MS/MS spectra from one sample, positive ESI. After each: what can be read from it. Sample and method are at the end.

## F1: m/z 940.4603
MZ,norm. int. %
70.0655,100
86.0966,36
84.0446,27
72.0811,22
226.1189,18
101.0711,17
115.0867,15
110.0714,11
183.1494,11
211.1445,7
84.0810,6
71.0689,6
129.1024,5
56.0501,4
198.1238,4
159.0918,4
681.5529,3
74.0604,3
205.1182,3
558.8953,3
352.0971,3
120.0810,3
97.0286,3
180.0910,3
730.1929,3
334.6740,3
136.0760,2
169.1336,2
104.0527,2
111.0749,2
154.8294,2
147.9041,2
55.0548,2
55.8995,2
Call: Fragments with one fitting formula: 115.0867 C5H11N2O+, 110.0714 C5H8N3+, 101.0711 C4H9N2O+, 86.0966 C5H12N+, 84.0810 C5H10N+, 84.0446 C4H6NO+, 72.0811 C4H10N+, 70.0655 C4H8N+. No formula scored well. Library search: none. Observed at 233 s.

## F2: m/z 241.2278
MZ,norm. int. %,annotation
241.2277,100,C14H29N2O+ (precursor)
73.0400,78,C2H5N2O+
100.1122,20,C6H14N+
69.0703,14,C5H9+
109.1013,13,C8H13+
61.0401,12,
67.0547,12,C5H7+
97.1013,9,C7H13+
95.0856,9,C7H11+
197.0709,8,
90.9767,8,
219.9807,8,
121.0648,7,C8H9O+
111.1168,7,C8H15+
107.0856,7,C8H11+
223.1700,7,
81.0701,7,C6H9+
205.1585,7,
57.0705,7,C4H9+
224.2701,6,
71.0861,6,C5H11+
100.0947,6,
83.0858,6,C6H11+
99.9473,6,
108.9774,6,
158.9214,6,
81.9828,6,
53.9062,5,
Call: Ion C14H29N2O+, likely [M+H]+ of C14H28N2O; structure open. Observed at 241 s.

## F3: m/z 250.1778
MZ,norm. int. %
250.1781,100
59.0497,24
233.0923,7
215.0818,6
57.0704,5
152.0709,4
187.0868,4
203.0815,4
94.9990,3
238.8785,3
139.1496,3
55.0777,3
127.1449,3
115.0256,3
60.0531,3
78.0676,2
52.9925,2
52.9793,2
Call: The ion is C13H25NNaO2+. Another ion of the same compound would help confirm this. Observed at 234 s.

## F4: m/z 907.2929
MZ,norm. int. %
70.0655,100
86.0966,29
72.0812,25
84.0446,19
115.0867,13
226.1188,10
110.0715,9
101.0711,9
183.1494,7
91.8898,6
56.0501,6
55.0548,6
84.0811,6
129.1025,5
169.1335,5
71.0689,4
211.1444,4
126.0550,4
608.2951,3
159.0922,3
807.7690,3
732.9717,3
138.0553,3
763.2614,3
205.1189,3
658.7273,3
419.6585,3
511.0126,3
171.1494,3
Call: Fragments with one fitting formula: 129.1025 C6H13N2O+, 115.0867 C5H11N2O+, 110.0715 C5H8N3+, 101.0711 C4H9N2O+, 86.0966 C5H12N+, 84.0811 C5H10N+, 84.0446 C4H6NO+, 72.0812 C4H10N+, 70.0655 C4H8N+. No formula scored well. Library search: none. Observed at 227 s.

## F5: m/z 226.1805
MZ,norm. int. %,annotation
90.9768,100,
226.1803,47,C13H24NO2+ (precursor)
180.1747,37,C12H22N+
209.1539,25,C13H21O2+
83.0857,22,C6H11+
81.0701,20,C6H9+
95.0856,18,C7H11+
97.1014,15,C7H13+
121.1013,13,C9H13+
100.1121,13,C6H14N+
107.0856,13,C8H11+
163.1484,13,C12H19+
93.0700,13,C7H9+
69.0703,12,C5H9+
55.0548,11,C4H7+
67.0546,11,C5H7+
97.0649,10,C6H9O+
71.0496,10,C4H7O+
109.1013,9,C8H13+
181.1588,8,C12H21O+
208.1697,8,C13H22NO+
124.1123,7,C8H14N+
149.1328,7,C11H17+
181.1782,7,
173.1327,6,C13H17+
158.9640,6,
57.0704,6,C4H9+
209.1647,6,
111.0807,6,C7H11O+
138.1279,5,C9H16N+
71.0859,5,C5H11+
125.0961,5,C8H13O+
79.0545,5,C6H7+
131.0858,5,C10H11+
135.1170,5,C10H15+
179.0824,4,
Call: Ion formula probably C13H24NO2+. Observed at 218 s.

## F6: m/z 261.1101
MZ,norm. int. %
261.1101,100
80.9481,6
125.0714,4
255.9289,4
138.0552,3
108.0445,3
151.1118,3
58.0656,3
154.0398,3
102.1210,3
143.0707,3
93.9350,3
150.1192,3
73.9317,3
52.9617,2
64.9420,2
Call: The ion is C13H18NaO4+. Another ion of the same compound would help confirm this. Observed at 218 s.

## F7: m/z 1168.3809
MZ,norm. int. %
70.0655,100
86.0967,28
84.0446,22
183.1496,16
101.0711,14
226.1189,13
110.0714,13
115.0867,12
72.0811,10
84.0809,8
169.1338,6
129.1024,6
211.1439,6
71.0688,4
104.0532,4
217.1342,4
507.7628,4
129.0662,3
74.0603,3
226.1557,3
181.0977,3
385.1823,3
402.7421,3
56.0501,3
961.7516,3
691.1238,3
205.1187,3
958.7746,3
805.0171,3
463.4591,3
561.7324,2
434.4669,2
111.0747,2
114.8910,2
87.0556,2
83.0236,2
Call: Fragments with one fitting formula: 169.1338 C9H17N2O+, 129.1024 C6H13N2O+, 115.0867 C5H11N2O+, 110.0714 C5H8N3+, 101.0711 C4H9N2O+, 86.0967 C5H12N+, 84.0809 C5H10N+, 84.0446 C4H6NO+, 72.0811 C4H10N+, 70.0655 C4H8N+. No formula scored well. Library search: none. Observed at 238 s.

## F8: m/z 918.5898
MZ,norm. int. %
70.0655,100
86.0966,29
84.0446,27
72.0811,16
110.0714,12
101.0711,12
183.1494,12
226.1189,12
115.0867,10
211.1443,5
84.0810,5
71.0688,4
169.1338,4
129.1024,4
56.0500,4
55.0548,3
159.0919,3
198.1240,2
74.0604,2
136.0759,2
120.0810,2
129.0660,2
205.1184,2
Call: Fragments with one fitting formula: 115.0867 C5H11N2O+, 110.0714 C5H8N3+, 101.0711 C4H9N2O+, 86.0966 C5H12N+, 84.0810 C5H10N+, 84.0446 C4H6NO+, 72.0811 C4H10N+, 70.0655 C4H8N+. No formula scored well. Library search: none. Observed at 240 s.

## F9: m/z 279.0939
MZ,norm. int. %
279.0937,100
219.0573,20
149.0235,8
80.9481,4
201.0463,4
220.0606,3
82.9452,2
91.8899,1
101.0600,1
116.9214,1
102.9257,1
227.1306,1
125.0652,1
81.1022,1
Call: Ion formula probably C18H16OP+. Observed at 240 s.

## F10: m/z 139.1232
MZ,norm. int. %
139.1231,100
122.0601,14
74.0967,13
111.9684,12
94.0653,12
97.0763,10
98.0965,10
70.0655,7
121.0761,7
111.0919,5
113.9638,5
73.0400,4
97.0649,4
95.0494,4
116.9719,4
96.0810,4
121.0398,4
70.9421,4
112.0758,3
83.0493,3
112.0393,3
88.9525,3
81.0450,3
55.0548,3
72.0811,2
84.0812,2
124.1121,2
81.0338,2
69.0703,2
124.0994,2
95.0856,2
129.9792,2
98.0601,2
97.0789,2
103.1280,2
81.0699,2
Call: Ion formula probably C8H15N2+. Observed at 230 s.

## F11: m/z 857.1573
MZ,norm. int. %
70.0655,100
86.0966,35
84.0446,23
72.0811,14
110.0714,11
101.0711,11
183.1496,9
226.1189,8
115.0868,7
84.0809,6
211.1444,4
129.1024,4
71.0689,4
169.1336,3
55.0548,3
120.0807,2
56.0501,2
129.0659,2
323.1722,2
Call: Fragments with one fitting formula: 115.0868 C5H11N2O+, 110.0714 C5H8N3+, 101.0711 C4H9N2O+, 86.0966 C5H12N+, 84.0809 C5H10N+, 84.0446 C4H6NO+, 72.0811 C4H10N+, 70.0655 C4H8N+. No formula scored well. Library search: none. Observed at 238 s.

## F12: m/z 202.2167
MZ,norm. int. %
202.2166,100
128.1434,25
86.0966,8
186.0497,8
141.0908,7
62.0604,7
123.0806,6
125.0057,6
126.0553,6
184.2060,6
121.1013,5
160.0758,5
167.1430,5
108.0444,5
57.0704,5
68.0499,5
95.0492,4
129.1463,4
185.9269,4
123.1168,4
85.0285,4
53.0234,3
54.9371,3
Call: Ion formula probably C12H28NO+. Observed at 214 s.

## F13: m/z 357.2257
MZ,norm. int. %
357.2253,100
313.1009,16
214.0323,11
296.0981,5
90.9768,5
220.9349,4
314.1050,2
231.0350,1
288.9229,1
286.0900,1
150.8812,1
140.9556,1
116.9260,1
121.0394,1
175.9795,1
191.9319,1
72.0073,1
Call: Ion formula probably C17H34NaO6+. Another ion of the same compound would help confirm this. Observed at 231 s.

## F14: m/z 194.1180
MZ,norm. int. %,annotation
194.1178,100,C11H16NO2+ (precursor)
135.0442,57,C8H7O2+
58.0657,19,C3H8N+
89.0600,17,
149.9616,9,
135.1169,7,C10H15+
121.1012,6,C9H13+
148.0759,5,C9H10NO+
108.0445,5,C6H6NO+
131.9509,5,
81.0338,4,C5H5O+
176.0710,4,
126.9721,4,
95.0858,4,C7H11+
81.0702,4,C6H9+
172.9781,4,
67.0547,4,C5H7+
69.0650,4,
69.0337,3,C4H5O+
59.0496,3,C3H7O+
98.0603,3,C5H8NO+
182.9349,3,
170.1142,3,
178.0853,3,
91.0544,3,C7H7+
71.9849,3,
50.9674,2,
Call: Ion formula probably C11H16NO2+. Observed at 239 s.
Candidates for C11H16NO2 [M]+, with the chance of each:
(3-carboxyphenyl)methyl-trimethylazanium, C[N+](C)(C)Cc1cccc(C(=O)O)c1 (0.40)
(4-carboxyphenyl)methyl-trimethylazanium, C[N+](C)(C)Cc1ccc(C(=O)O)cc1 (0.05)
something else (0.55)

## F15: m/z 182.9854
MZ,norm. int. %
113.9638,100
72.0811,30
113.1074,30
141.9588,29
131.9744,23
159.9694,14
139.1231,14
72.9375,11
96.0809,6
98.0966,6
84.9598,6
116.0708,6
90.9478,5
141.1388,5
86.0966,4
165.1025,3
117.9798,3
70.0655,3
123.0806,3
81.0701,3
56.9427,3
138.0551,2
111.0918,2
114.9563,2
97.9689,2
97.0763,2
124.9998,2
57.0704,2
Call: Likely inorganic or metal-containing ion. Observed at 220 s.

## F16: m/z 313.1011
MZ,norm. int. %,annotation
214.0323,100,C12H8NOS+
313.1014,27,C17H17N2O2S+ (precursor)
296.0982,24,C17H16N2OS+•
215.0361,13,
297.1004,7,
269.0869,7,
231.0350,5,
286.0906,5,C16H16NO2S+
81.0702,4,C6H9+
121.1010,4,
229.0343,4,
216.0276,4,
112.8563,3,
155.1241,3,
79.0077,3,
58.0755,3,
80.9358,3,
Call: Ion formula probably C17H17N2O2S+. Observed at 233 s.

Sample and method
Organism: Homo sapiens
Mass spectrometer: Q Exactive
Study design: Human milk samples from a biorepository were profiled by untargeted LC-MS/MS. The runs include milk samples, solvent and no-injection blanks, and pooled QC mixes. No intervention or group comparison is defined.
Material: human milk
